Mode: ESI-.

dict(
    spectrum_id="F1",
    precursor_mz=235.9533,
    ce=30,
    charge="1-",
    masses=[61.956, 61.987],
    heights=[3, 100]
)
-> Likely inorganic or metal-containing ion. A better scan would help confirm this. (p = 0.78). RT = 11.4 min

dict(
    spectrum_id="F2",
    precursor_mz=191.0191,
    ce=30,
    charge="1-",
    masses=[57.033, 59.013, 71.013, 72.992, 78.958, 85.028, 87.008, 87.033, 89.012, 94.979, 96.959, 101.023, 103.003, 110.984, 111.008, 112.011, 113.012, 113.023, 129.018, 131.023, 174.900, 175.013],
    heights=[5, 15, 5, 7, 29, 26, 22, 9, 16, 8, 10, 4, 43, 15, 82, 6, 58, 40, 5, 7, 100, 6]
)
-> Likely formula C6H8O7 ([M-H]-, ion C6H7O7-). Much of the strong signal is not assigned to this ion. RT = 11.4 min

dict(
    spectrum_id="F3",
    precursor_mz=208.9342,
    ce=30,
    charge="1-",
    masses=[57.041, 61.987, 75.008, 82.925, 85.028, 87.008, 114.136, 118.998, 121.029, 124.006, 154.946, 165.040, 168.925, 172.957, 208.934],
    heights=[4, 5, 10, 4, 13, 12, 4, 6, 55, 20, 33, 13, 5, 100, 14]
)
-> Likely metal adduct ion. (p = 0.69). RT = 11.4 min

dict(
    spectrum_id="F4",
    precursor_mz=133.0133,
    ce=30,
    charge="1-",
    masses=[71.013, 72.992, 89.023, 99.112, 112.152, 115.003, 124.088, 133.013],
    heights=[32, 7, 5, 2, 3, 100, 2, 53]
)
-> [M-H]- of C4H6O5; probably Malic acid, O=C(O)CC(O)C(=O)O or a near isomer. (p = 0.82). RT = 11.5 min.
Ranked candidates for C4H6O5 [M-H]-: Malic acid, O=C(O)CC(O)C(=O)O (36%); 2,3-dihydroxy-4-oxobutanoic acid, O=CC(O)C(O)C(=O)O (9%); 2,4,4-trihydroxybut-3-enoic acid, O=C(O)C(O)C=C(O)O (8%); 3,4,4-trihydroxybut-2-enoic acid, O=C(O)C=C(O)C(O)O (4%); something else (43%)
Fragment ions: 71.013: C3H3O2- (loss of CH2O3); 72.992: C2HO3- (loss of C2H4O2); 89.023: C3H5O3- (loss of CO2); 115.003: C4H3O4- (loss of H2O); 133.013: C4H5O5- precursor

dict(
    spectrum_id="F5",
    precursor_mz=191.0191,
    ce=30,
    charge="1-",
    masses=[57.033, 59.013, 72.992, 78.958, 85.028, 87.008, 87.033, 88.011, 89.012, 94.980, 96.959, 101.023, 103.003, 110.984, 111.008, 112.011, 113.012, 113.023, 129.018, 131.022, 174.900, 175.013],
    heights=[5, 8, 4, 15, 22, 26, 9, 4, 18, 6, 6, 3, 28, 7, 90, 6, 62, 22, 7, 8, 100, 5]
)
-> Likely formula C6H8O7 ([M-H]-, ion C6H7O7-). Much of the strong signal is not assigned to this ion. RT = 11.5 min

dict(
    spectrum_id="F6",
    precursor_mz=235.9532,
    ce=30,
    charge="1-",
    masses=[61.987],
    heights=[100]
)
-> Likely inorganic or metal-containing ion. A better scan would help confirm this. (p = 0.78). RT = 11.4 min

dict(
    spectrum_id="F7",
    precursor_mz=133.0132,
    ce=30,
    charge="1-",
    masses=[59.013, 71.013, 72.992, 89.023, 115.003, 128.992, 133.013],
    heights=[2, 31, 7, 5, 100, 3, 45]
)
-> [M-H]- of C4H6O5; probably Malic acid, O=C(O)CC(O)C(=O)O or a near isomer. (p = 0.82). RT = 11.4 min.
Ranked candidates for C4H6O5 [M-H]-: Malic acid, O=C(O)CC(O)C(=O)O (36%); 2,3-dihydroxy-4-oxobutanoic acid, O=CC(O)C(O)C(=O)O (9%); 2,4,4-trihydroxybut-3-enoic acid, O=C(O)C(O)C=C(O)O (8%); 3,4,4-trihydroxybut-2-enoic acid, O=C(O)C=C(O)C(O)O (4%); something else (43%)
Fragment ions: 71.013: C3H3O2- (loss of CH2O3); 72.992: C2HO3- (loss of C2H4O2); 89.023: C3H5O3- (loss of CO2); 115.003: C4H3O4- (loss of H2O); 133.013: C4H5O5- precursor

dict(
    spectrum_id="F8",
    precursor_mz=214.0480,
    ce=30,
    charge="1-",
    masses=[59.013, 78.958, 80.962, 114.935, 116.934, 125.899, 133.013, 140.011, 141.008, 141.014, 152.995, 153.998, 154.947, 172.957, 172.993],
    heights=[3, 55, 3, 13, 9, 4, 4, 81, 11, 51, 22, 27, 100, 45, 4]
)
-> Tentative composition C5H13NO6P-. Much of the strong signal is not assigned to this ion. RT = 11.4 min

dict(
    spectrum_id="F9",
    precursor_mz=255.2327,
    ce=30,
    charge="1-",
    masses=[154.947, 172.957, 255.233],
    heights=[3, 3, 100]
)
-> Tentative composition C16H31O2-. RT = 11.4 min

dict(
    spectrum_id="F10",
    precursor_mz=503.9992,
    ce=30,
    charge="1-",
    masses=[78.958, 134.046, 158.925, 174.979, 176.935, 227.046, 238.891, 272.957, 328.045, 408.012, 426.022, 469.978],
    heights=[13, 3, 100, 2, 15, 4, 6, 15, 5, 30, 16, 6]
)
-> Likely inorganic or metal-containing ion. A better scan would help confirm this. (p = 0.78). RT = 11.4 min

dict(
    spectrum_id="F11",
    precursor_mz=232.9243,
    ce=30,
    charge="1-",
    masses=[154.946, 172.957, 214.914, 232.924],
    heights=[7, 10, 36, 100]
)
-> Likely inorganic or metal-containing ion. (p = 0.80). RT = 11.4 min

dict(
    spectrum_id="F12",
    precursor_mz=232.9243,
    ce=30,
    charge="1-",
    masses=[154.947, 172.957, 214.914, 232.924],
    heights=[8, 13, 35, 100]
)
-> Likely inorganic or metal-containing ion. (p = 0.80). RT = 11.4 min

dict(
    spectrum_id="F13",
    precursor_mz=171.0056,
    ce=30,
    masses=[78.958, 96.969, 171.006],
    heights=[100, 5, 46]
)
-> [M-H]- of C3H9O6P; best candidate, uncertain: Glycerol 3-phosphate, O=P(O)(O)OCC(O)CO. (p = 0.53). RT = 11.4 min.
Ranked candidates for C3H9O6P [M-H]-: Glycerol 3-phosphate, O=P(O)(O)OCC(O)CO (53%); Glycerol 2-phosphate, O=P(O)(O)OC(CO)CO (23%); something else (24%)
Fragment ions: 78.958: O3P- (loss of C3H8O3); 96.969: H2O4P- (loss of C3H6O2); 171.006: C3H8O6P- precursor

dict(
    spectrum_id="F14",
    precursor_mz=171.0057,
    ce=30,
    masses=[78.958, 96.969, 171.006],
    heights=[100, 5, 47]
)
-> Likely Glycerol 3-phosphate, O=P(O)(O)OCC(O)CO (C3H9O6P, [M-H]-). Class: Glycerophospholipids. (p = 0.74). RT = 11.4 min.
Ranked candidates for C3H9O6P [M-H]-: Glycerol 3-phosphate, O=P(O)(O)OCC(O)CO (74%); Glycerol 2-phosphate, O=P(O)(O)OC(CO)CO (6%); something else (20%)
Fragment ions: 78.958: O3P- metaphosphate; 96.969: H2O4P- dihydrogen phosphate; 171.006: C3H8O6P- precursor

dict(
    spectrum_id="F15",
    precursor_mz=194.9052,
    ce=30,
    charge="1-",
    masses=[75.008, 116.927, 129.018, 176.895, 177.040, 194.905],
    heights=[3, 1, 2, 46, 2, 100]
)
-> Likely inorganic or metal-containing ion. (p = 0.80). RT = 11.4 min

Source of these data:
Organism or sample type: Mus musculus
Instrument: Thermo Q Exactive HF-X Orbitrap
Preparation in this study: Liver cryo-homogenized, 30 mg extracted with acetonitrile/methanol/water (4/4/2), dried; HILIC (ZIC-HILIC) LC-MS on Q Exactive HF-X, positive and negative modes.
Run details: method: HILIC negative mode; material: Liver; genotype: wild type; extract: acetonitrile/methanol/water 4/4/2; treatment: fed (control)
Dataset: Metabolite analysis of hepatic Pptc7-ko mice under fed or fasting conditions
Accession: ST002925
